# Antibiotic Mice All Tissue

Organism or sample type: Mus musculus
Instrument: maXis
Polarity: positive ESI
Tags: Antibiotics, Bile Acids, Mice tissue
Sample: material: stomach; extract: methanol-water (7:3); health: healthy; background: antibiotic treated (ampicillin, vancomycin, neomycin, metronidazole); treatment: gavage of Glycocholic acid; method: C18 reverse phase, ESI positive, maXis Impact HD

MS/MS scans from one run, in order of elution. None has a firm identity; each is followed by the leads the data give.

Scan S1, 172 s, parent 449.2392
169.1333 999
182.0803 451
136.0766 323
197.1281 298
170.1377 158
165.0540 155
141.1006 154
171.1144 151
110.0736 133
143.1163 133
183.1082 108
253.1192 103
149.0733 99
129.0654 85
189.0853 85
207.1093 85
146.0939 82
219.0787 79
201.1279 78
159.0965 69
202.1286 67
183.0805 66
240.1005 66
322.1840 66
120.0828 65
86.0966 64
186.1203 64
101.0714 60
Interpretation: Best ion formula, uncertain: C22H33N4O6+. A better scan would help confirm this. Confidence 0.72.

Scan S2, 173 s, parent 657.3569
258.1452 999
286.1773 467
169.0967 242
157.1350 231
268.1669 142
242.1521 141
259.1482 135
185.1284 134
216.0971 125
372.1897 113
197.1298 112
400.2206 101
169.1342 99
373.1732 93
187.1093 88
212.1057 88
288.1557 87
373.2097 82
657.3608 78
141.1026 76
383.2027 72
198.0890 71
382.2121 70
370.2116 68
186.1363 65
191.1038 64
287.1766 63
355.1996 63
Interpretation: Best ion formula, uncertain: C28H49N8O10+. A better scan would help confirm this. Confidence 0.63.

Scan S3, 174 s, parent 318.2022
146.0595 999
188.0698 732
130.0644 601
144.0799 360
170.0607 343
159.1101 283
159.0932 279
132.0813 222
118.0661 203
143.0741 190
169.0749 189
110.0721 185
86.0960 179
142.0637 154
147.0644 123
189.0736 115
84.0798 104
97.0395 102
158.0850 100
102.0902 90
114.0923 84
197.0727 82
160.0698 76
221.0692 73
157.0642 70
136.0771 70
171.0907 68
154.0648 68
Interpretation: Likely formula C14H27N3O5 ([M+H]+, ion C14H28N3O5+). A better scan would help confirm this. Confidence 0.79.

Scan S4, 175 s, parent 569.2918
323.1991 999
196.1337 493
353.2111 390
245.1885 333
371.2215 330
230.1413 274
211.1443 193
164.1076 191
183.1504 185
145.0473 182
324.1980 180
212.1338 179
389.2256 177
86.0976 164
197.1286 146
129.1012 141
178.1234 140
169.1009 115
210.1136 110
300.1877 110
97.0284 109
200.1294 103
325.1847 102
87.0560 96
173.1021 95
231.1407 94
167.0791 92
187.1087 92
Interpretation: Mass differences fit C6H12O6 to 389.2256. Best ion formula, uncertain: C25H41N6O9+. This ion alone may not settle the call. Confidence 0.71.

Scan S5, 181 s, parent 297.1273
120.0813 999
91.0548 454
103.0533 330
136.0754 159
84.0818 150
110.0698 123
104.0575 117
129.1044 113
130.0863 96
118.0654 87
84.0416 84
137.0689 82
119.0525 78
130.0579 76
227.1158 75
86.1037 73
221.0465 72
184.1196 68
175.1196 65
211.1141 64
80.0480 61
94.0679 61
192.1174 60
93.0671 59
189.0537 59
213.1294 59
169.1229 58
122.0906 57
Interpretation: [M+H]+ of C14H20N2O3S; a weak lead is H-Phe-Met-OH, CSCCC(NC(=O)C(N)Cc1ccccc1)C(=O)O or something close to it. A better scan would help confirm this. Confidence 0.64.
Structure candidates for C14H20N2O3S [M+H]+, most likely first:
- H-Phe-Met-OH, CSCCC(NC(=O)C(N)Cc1ccccc1)C(=O)O, p=0.64
- not listed, p=0.36

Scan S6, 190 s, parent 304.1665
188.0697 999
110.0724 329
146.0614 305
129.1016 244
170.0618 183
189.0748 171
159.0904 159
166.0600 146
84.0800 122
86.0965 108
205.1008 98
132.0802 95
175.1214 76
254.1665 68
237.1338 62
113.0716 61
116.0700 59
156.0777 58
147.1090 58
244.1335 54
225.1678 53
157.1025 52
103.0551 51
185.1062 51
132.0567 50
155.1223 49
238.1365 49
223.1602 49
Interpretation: [M+H]+ of C16H21N3O3; a weak lead is Val-trp, CC(C)C(N)C(=O)NC(Cc1c[nH]c2ccccc12)C(=O)O or something close to it. Confidence 0.66.
Structure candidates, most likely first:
- Val-trp, CC(C)C(N)C(=O)NC(Cc1c[nH]c2ccccc12)C(=O)O as [M+H]+, p=0.37
- 2-(2-aminopentanoylamino)-3-(1H-indol-3-yl)propanoic acid, CCCC(N)C(=O)NC(Cc1c[nH]c2ccccc12)C(=O)O as [M+H]+, p=0.06
- 3-(1H-indol-3-yl)-2-(pent-4-enoylamino)propanoic acid, C=CCCC(=O)NC(Cc1c[nH]c2ccccc12)C(=O)O as [M+NH4]+, p=0.04
- not listed, p=0.53

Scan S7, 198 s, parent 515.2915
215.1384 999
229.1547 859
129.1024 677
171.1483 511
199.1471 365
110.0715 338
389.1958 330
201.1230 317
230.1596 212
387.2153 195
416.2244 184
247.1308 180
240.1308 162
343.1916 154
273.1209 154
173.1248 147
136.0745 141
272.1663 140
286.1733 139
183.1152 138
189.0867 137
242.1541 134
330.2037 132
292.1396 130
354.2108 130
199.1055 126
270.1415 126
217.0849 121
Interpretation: Best ion formula, uncertain: C25H40N4NaO6+. This ion alone may not settle the call. Confidence 0.69.

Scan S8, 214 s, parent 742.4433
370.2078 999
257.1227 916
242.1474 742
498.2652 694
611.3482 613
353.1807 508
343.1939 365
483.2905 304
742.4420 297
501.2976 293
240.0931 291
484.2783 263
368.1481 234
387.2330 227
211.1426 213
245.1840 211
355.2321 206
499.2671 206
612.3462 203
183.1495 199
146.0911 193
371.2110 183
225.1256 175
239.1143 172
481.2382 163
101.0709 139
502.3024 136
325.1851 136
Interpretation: Fragment formulas: 183.1495 C10H19N2O+, 101.0709 C4H9N2O+. Likely formula C33H59N9O10 ([M+H]+, ion C33H60N9O10+). Confidence 0.82.

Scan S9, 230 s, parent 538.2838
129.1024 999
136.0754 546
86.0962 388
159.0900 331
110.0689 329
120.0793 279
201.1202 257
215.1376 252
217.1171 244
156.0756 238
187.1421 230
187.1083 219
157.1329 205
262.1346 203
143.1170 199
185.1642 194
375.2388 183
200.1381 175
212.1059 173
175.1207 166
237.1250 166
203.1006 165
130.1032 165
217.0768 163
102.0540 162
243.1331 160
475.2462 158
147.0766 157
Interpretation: Composition C26H45NNaO7S+; not identified further. Class: Steroids and steroid derivatives. A better scan would help confirm this. Confidence 0.92.

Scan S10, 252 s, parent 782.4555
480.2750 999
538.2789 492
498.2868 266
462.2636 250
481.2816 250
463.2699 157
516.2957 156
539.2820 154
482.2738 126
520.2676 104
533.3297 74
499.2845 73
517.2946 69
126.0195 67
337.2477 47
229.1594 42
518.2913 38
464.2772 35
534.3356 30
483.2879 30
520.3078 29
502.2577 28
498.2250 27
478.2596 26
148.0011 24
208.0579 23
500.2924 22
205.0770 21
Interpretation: Best ion formula, uncertain: C41H68NO11S+. A better scan would help confirm this. Confidence 0.70.
Structure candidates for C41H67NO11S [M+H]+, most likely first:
- CC(CCC(=O)NCCS(=O)(=O)O)C1CCC2C3C(OC4OC5OC6(C)CCC7C(C)CCC(C4C)C57OO6)CC4CC(O)CCC4(C)C3CC(O)C12C, p=0.10
- CC(CCC(=O)NCCS(=O)(=O)O)C1CCC2C3C(O)CC4CC(OC5OC6OC7(C)CCC8C(C)CCC(C5C)C68OO7)CCC4(C)C3CC(O)C12C, p=0.10
- CC(CCC(=O)NCCS(=O)(=O)O)C1CCC2C3C(O)C(O)C4CC(OC5OC6OC7(C)CCC8C(C)CCC(C5C)C68OO7)CCC4(C)C3CCC12C, p=0.08
- not listed, p=0.72

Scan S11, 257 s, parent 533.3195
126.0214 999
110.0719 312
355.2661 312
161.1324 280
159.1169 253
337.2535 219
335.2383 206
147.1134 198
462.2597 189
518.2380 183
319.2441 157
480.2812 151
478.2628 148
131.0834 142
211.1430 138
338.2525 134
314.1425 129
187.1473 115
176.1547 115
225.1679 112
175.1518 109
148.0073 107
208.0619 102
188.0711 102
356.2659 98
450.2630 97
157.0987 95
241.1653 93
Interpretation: Best ion formula, uncertain: C29H45N2O7+. A better scan would help confirm this. Confidence 0.70.

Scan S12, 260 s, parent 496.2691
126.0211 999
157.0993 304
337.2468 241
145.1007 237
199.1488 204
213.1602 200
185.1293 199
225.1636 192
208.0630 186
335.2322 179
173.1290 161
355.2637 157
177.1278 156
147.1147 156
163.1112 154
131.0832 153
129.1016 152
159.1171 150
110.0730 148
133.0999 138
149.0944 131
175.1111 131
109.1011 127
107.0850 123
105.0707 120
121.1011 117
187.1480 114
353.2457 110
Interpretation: Likely formula C26H41NO6S ([M+H]+, ion C26H42NO6S+). Class: Steroids and steroid derivatives. Confidence 0.71.

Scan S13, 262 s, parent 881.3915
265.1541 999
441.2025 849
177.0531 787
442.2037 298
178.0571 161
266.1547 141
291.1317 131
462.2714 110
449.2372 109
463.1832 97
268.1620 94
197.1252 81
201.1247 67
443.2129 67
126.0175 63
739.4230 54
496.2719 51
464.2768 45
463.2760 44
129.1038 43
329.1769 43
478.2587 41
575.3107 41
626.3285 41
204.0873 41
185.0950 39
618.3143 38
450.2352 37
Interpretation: Best ion formula, uncertain: C48H57N4O12+. A better scan would help confirm this. Confidence 0.88.

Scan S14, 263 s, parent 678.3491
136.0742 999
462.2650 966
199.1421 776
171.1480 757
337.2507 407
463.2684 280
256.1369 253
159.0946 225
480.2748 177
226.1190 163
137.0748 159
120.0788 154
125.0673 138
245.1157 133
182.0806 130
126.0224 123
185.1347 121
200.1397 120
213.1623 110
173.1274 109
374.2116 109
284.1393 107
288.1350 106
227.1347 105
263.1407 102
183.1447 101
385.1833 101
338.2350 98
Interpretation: Likely formula C32H55NO12S ([M+H]+, ion C32H56NO12S+). A better scan would help confirm this. Confidence 0.71.
Structure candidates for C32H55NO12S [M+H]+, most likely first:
- CC(CCC(=O)NCCS(=O)(=O)O)C1CCC2C3C(O)CC4CC(OC5OC(CO)C(O)C(O)C5O)CCC4(C)C3CC(O)C12C, p=0.32
- not listed, p=0.68

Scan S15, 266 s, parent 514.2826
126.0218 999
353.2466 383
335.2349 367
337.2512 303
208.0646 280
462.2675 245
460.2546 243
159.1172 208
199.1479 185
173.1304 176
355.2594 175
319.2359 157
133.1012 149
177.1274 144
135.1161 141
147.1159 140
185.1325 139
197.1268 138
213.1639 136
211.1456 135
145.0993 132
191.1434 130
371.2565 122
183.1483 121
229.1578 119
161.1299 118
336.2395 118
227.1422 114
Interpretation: Likely formula C26H43NO7S ([M+H]+, ion C26H44NO7S+). Class: Steroids and steroid derivatives. Confidence 0.76.
Structure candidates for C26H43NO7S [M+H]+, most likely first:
- 7-oxo-taurodeoxycholate, CC(CCC(=O)NCCS(=O)(=O)O)C1CCC2C3C(=O)CC4CC(O)CCC4(C)C3CC(O)C12C, p=0.11
- CC(CCC(=O)NCCS(=O)(=O)O)C1CCC2C3C(=O)C(O)C4CC(O)CCC4(C)C3CCC12C (in silico), p=0.06
- not listed, p=0.83

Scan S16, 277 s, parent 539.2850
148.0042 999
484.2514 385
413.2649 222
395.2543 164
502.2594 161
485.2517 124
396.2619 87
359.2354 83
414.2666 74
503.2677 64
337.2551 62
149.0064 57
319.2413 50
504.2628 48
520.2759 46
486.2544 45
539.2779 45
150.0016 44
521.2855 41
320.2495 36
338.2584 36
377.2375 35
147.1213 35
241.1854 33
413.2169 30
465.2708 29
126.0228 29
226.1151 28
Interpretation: Mass differences fit 3 H2O to 485.2517. Likely Taurocholic acid, CC(CCC(=O)NCCS(=O)(=O)O)C1CCC2C3C(O)CC4CC(O)CCC4(C)C3CC(O)C12C or a close isomer (C26H45NO7S, [M+Na]+). What was isolated is the M+1 isotope of that ion. Confidence 0.72.

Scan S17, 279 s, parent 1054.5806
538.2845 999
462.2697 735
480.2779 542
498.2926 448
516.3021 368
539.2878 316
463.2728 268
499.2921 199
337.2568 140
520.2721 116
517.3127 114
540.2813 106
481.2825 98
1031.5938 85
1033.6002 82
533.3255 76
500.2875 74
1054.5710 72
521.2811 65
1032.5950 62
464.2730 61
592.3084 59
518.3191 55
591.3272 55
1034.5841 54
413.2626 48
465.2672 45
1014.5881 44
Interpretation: Composition C52H90N2NaO14S2+; not identified further. What was isolated is the M+1 isotope of that ion. Confidence 0.98.

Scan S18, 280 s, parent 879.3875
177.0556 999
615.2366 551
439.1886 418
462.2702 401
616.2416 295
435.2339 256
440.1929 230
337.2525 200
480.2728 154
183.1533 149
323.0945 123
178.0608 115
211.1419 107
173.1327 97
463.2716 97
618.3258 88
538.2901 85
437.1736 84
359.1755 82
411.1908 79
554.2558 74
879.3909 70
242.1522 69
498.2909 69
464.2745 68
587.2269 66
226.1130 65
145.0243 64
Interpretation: Best ion formula, uncertain: C48H55N4O12+. A better scan would help confirm this. Confidence 0.71.

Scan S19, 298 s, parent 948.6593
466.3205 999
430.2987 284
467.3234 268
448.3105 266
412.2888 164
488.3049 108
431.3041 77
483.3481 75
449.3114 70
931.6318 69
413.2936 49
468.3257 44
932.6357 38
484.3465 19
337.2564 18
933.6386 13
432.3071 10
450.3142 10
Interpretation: [2M+NH4]+ of C26H43NO6, probably glycocholic acid, CC(CCC(=O)NCC(=O)O)C1CCC2C3C(O)CC4CC(O)CCC4(C)C3CC(O)C12C. Class: Steroids and steroid derivatives. This ion alone may not settle the call. Confidence 0.75.
